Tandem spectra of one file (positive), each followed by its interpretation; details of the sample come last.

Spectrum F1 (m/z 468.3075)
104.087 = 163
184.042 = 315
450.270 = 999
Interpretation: The ion is C22H47NO7P+. This scan alone may not settle the call. Eluted at 6.2 min.

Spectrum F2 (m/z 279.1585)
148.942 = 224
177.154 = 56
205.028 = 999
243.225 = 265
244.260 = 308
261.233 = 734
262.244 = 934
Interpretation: The ion is C16H23O4+. This scan alone may not settle the call. Some main peaks are unassigned, so the spectrum may be mixed. Eluted at 5.2 min.

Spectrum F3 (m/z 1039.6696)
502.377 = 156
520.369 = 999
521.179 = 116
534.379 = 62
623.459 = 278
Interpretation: Best ion formula, uncertain: C52H101N2O14P2+. This scan alone may not settle the call. Some main peaks are unassigned, so the spectrum may be mixed. Eluted at 6.8 min.

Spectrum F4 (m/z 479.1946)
117.010 = 490
127.015 = 440 "C2H8O4P+"
147.021 = 397 "C5H8O3P+"
159.021 = 40 "C6H8O3P+"
165.031 = 47 "C5H10O4P+"
179.047 = 284 "C6H12O4P+"
195.042 = 101 "C6H12O5P+"
206.982 = 50 "C2H9O7P2+"
209.057 = 219 "C7H14O5P+"
211.052 = 87 "C10H12O3P+"
227.068 = 128
243.018 = 263 "C6H13O6P2+"
273.029 = 999 "C7H15O7P2+"
323.177 = 122 "C18H28O3P+"
353.188 = 185 "C19H30O4P+"
479.195 = 181 "C21H37O8P2+ (precursor)"
Interpretation: Likely formula C21H36O8P2 ([M+H]+, ion C21H37O8P2+). (p = 0.81). Eluted at 6.5 min.
Candidates for C21H36O8P2 [M+H]+, with the chance of each: 0.13 COP(=O)(OC)OCC1(CO)COP(Oc2ccc(C(C)(C)C)cc2C(C)(C)C)OC1 (in silico); 0.87 not listed

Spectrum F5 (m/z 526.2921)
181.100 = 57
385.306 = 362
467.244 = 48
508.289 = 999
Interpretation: The ion is C27H45NO7P+. This scan alone may not settle the call. Eluted at 6.6 min.

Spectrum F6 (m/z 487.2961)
319.109 = 199 "C17H20O4P+"
375.172 = 999 "C21H28O4P+"
431.234 = 151 "C25H36O4P+ (C4H8 lost)"
Interpretation: [M+H]+ of C29H43O4P; best candidate, uncertain: CC(C)(C)c1cc2c(c(C(C)(C)C)c1)OP(=O)(O)Oc1c(cc(C(C)(C)C)cc1C(C)(C)C)C2. Likely class: Organic phosphoric acids and derivatives. (p = 0.54). Eluted at 5.5 min.
Candidates for C29H43O4P [M+H]+, with the chance of each: 0.54 CC(C)(C)c1cc2c(c(C(C)(C)C)c1)OP(=O)(O)Oc1c(cc(C(C)(C)C)cc1C(C)(C)C)C2; 0.04 CC(C)(C)c1ccc2c(C(C)(C)C)c1Cc1c(C(C)(C)C)ccc(c1C(C)(C)C)OP(=O)(O)O2; 0.04 COP1(=O)Oc2c(cc(C(C)(C)C)cc2C(C)(C)C)-c2cc(C(C)(C)C)cc(C(C)(C)C)c2O1; 0.04 CC(C)(C)c1cc2c(c(C(C)(C)C)c1)Cc1c(cc(C(C)(C)C)cc1C(C)(C)C)OP(=O)(O)O2; 0.34 not listed

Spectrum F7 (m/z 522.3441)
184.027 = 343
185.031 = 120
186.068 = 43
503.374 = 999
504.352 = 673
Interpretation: Best ion formula, uncertain: C26H51NO7P+. The selected precursor is its M+2 isotope peak. Eluted at 6.9 min.

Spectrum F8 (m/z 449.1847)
97.005 = 84 "CH6O3P+"
117.010 = 999
147.021 = 558 "C5H8O3P+"
149.036 = 144 "C5H10O3P+"
159.020 = 63 "C6H8O3P+"
165.031 = 236 "C5H10O4P+"
179.047 = 146 "C6H12O4P+"
197.057 = 65
210.992 = 56 "C5H9O5P2+"
211.052 = 54 "C10H12O3P+"
213.008 = 186 "C5H11O5P2+"
215.083 = 69 "C10H16O3P+"
243.018 = 912 "C6H13O6P2+"
323.177 = 58 "C18H28O3P+"
353.188 = 81 "C19H30O4P+ (CH5O3P lost)"
361.096 = 157 "C15H23O6P2+ (C5H12O lost)"
371.197 = 52
387.149 = 58 "C18H29O5P2+ (C2H6O2 lost)"
417.159 = 203 "C19H31O6P2+ (CH4O lost)"
449.185 = 70 "C20H35O7P2+ (precursor)"
Interpretation: Best ion formula, uncertain: C20H35O7P2+. (p = 0.58). Eluted at 6.3 min.

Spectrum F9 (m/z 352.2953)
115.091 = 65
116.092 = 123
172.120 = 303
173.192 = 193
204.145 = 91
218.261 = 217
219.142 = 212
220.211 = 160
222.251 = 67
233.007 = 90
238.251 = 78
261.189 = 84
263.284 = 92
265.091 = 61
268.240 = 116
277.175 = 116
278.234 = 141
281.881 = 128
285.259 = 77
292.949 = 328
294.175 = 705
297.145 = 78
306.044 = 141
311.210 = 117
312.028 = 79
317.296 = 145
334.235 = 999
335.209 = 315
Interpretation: Best ion formula, uncertain: C20H38N3O2+. This scan alone may not settle the call. Some main peaks are unassigned, so the spectrum may be mixed. Eluted at 5.6 min.

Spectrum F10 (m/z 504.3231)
319.109 = 55 "C17H20O4P+"
375.172 = 999 "C21H28O4P+"
431.234 = 701 "C25H36O4P+ (C4H11N lost)"
487.297 = 203 "C29H44O4P+ (NH3 lost)"
Interpretation: Best ion formula, uncertain: C29H47NO4P+. (p = 0.59). Eluted at 5.8 min.
Candidates for C29H43O4P [M+NH4]+, with the chance of each: 0.47 CC(C)(C)c1cc2c(c(C(C)(C)C)c1)OP(=O)(O)Oc1c(cc(C(C)(C)C)cc1C(C)(C)C)C2; 0.53 not listed

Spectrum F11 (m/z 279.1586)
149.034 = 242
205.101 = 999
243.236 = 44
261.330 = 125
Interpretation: The ion is C16H23O4+. This scan alone may not settle the call. Eluted at 5.9 min.

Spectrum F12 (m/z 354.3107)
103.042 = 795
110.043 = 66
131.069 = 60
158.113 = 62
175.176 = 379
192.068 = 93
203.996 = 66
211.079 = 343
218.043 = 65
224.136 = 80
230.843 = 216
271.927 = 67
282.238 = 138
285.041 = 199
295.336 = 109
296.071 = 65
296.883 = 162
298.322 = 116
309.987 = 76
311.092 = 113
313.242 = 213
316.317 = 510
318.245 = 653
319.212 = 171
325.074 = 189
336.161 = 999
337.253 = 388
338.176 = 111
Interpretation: Likely siloxane background ion. This scan alone may not settle the call. (p = 0.93). Eluted at 5.2 min.

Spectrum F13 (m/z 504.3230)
217.098 = 167 "C10H18O3P+"
319.109 = 54 "C17H20O4P+"
375.171 = 999 "C21H28O4P+"
431.234 = 666 "C25H36O4P+ (C4H11N lost)"
447.169 = 111
448.171 = 68
487.297 = 198 "C29H44O4P+ (NH3 lost)"
Interpretation: Best ion formula, uncertain: C29H47NO4P+. (p = 0.59). Eluted at 5.4 min.
Candidates for C29H43O4P [M+NH4]+, with the chance of each: 0.47 CC(C)(C)c1cc2c(c(C(C)(C)C)c1)OP(=O)(O)Oc1c(cc(C(C)(C)C)cc1C(C)(C)C)C2; 0.53 not listed

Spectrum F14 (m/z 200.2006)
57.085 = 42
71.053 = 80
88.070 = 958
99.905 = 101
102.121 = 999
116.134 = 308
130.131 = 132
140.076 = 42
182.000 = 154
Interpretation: Best ion formula, uncertain: C12H26NO+. Some main peaks are unassigned, so the spectrum may be mixed. Eluted at 6.0 min.

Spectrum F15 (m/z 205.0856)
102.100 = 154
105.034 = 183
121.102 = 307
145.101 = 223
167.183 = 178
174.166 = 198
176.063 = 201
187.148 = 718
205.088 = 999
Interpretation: Best ion formula, uncertain: C12H13O3+. This scan alone may not settle the call. Eluted at 5.2 min.

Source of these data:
Sample origin: Homo sapiens
Material: plasma
Extract: modified Folch chloroform/methanol
Method: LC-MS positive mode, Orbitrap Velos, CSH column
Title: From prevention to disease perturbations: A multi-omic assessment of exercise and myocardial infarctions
